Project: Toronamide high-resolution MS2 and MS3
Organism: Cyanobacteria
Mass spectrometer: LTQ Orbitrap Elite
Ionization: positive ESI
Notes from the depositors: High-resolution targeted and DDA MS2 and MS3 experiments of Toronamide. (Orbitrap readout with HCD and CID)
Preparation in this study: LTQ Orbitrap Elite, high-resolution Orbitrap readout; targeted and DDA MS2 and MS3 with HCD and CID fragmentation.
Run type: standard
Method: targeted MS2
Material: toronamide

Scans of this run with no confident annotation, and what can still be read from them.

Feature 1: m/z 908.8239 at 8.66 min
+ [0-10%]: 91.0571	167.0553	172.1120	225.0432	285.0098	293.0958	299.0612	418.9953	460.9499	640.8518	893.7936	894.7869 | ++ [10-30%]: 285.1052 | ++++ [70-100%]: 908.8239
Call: Likely siloxane background ion. This scan alone may not settle the call. Confidence 0.92.

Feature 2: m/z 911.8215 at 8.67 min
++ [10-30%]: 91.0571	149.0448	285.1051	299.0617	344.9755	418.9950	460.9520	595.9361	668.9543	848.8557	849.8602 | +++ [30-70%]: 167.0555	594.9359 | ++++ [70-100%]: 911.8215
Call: Likely siloxane background ion. This scan alone may not settle the call. Confidence 0.93.

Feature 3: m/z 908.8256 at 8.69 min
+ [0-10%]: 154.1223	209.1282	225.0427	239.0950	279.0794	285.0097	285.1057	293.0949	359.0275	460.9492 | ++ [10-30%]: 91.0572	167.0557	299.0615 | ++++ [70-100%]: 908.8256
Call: Likely siloxane background ion. This scan alone may not settle the call. Confidence 0.93.

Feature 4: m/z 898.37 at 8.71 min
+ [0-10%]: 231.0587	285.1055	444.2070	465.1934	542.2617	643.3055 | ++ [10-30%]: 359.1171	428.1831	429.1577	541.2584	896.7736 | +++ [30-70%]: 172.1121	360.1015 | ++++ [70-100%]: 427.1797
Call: Low-mass fragments fit 172.1121 C12H14N+.

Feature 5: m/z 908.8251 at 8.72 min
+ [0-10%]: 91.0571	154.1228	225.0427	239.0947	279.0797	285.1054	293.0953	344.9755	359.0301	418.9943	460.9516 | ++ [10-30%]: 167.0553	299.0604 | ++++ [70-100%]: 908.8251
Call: Likely siloxane background ion. This scan alone may not settle the call. Confidence 0.93.

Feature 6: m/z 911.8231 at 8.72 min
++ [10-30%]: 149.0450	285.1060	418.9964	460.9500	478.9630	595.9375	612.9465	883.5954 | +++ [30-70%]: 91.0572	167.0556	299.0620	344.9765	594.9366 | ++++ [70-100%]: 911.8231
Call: Likely siloxane background ion. This scan alone may not settle the call. Confidence 0.93.

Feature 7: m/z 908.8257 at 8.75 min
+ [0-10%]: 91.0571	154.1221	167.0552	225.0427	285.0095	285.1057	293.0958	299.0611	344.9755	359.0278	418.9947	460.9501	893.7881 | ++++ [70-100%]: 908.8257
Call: Likely siloxane background ion. Confidence 0.95.

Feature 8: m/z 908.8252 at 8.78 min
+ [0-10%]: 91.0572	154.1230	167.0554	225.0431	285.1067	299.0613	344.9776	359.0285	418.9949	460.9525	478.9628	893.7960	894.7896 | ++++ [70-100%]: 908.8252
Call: Likely siloxane background ion. Confidence 0.95.

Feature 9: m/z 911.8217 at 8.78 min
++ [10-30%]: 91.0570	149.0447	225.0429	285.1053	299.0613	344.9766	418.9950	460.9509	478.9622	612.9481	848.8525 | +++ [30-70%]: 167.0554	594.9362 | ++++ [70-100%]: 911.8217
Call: Likely siloxane background ion. Confidence 0.95.

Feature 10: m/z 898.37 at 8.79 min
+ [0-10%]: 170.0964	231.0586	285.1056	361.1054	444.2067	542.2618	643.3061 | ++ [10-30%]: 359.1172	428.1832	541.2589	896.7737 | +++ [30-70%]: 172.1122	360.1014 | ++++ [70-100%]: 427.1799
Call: Low-mass fragments fit 172.1122 C12H14N+, 170.0964 C12H12N+.

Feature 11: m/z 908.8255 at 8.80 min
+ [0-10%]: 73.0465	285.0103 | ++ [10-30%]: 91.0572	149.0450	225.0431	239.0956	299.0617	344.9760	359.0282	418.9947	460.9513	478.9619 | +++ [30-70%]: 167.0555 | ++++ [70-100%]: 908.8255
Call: Likely siloxane background ion. Confidence 0.95.

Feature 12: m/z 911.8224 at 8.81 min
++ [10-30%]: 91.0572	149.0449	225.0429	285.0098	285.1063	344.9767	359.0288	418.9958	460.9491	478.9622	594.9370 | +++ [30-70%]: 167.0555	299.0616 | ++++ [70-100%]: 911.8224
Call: Likely siloxane background ion. This scan alone may not settle the call. Confidence 0.93.

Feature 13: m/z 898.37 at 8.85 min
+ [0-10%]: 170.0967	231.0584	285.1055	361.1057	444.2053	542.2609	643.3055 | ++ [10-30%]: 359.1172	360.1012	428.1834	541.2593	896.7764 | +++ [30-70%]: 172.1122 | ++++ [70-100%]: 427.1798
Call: Low-mass fragments fit 172.1122 C12H14N+, 170.0967 C12H12N+.

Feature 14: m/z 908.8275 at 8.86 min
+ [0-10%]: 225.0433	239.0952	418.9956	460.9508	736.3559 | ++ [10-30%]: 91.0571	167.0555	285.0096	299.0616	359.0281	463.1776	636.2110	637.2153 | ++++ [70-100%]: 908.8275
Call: Likely siloxane background ion. Confidence 0.95.

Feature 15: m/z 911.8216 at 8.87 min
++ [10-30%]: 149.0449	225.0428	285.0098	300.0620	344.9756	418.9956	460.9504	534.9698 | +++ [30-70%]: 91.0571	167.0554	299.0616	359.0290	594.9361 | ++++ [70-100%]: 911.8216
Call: Unknown.

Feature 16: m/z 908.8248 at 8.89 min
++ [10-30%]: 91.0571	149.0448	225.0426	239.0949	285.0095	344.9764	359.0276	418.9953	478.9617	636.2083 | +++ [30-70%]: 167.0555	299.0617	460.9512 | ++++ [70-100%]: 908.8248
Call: Likely siloxane background ion. Confidence 0.95.

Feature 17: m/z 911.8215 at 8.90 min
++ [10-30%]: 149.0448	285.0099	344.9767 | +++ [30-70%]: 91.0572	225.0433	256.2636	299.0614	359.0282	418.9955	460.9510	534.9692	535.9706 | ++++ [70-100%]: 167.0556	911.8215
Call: Likely siloxane background ion. Confidence 0.95.

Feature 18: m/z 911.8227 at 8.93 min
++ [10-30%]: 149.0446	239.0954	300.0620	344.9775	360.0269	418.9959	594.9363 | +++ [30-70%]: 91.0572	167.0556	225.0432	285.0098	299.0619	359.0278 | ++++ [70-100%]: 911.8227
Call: Likely siloxane background ion. Confidence 0.95.

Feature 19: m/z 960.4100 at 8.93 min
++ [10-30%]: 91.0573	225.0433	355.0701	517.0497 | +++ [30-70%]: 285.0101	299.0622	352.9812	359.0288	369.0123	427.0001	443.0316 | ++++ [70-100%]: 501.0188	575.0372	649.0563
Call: No confident match or formula.

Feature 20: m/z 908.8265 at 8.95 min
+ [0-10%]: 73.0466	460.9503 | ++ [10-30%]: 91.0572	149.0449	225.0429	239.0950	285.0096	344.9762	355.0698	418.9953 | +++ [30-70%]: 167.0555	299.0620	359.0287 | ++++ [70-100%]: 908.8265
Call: Likely siloxane background ion. Confidence 0.95.

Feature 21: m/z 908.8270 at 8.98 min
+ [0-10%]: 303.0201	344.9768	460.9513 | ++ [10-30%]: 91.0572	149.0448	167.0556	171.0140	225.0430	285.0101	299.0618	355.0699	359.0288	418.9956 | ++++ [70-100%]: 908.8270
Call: Low-mass fragments fit 149.0448 C5H9O5+.

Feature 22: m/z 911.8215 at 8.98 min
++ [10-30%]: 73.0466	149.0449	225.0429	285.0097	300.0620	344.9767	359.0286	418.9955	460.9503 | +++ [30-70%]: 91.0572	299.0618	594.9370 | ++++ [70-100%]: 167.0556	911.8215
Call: Likely siloxane background ion. Confidence 0.95.

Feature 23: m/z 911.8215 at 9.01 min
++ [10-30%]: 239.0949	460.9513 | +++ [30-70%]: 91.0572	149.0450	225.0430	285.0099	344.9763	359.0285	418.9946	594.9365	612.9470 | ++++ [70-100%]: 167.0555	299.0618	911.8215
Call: Likely siloxane background ion. Confidence 0.95.

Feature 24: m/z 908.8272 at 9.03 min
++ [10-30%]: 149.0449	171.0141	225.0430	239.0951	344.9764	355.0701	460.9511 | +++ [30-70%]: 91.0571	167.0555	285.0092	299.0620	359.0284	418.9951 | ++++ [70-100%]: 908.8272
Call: Unknown.

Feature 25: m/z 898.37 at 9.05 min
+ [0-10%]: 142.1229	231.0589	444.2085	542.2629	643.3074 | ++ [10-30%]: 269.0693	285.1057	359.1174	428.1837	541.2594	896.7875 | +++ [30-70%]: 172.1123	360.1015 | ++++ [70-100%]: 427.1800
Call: Low-mass fragments fit 172.1123 C12H14N+, 142.1229 C8H16NO+.

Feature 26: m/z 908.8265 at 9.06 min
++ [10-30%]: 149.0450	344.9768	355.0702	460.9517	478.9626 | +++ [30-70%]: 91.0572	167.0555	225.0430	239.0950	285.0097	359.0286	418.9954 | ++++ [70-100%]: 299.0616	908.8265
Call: Likely siloxane background ion. Confidence 0.95.

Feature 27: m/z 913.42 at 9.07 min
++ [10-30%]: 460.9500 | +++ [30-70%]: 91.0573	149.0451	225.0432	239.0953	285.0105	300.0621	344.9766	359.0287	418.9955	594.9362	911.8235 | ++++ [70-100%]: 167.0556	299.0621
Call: Likely siloxane background ion. This scan alone may not settle the call. Confidence 0.93.

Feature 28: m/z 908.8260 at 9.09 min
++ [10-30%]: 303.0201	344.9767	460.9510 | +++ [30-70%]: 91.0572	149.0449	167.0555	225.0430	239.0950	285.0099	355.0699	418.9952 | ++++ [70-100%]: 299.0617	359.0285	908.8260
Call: Likely siloxane background ion. Confidence 0.95.

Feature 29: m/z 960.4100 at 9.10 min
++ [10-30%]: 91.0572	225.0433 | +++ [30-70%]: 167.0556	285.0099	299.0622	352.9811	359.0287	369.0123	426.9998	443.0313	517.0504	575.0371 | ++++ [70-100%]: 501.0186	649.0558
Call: Unassigned.
